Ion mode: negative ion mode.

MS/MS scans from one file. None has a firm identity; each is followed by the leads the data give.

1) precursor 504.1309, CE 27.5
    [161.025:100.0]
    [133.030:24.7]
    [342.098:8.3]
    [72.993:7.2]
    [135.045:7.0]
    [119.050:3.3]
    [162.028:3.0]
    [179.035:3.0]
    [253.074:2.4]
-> Fragments with one fitting formula: 72.993 C2HO3-. Ranked ion formulas (unconfirmed): C27H22NO9- 0.42.

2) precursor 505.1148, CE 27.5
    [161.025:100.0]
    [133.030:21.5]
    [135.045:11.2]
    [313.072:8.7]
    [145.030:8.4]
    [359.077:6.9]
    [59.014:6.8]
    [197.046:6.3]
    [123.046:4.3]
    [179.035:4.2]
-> Ranked ion formulas (unconfirmed): C27H21O10- 0.58; C28H17N4O6- 0.10. If right, neutral C27H22O10, [M-H]-. Under C27H21O10-: peaks explained: 359.077 C18H15O8-, 313.072 C17H13O6-, 197.046 C9H9O5-, 179.035 C9H7O4-, 161.025 C9H5O3-, 145.030 C9H5O2-, 135.045 C8H7O2-, 133.030 C8H5O2-, 123.046 C7H7O2-, 59.014 C2H3O2-.

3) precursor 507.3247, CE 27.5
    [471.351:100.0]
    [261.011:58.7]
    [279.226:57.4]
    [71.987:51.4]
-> Ion C30H48ClO4-, likely [M+Cl]- of C30H48O4; structure open.
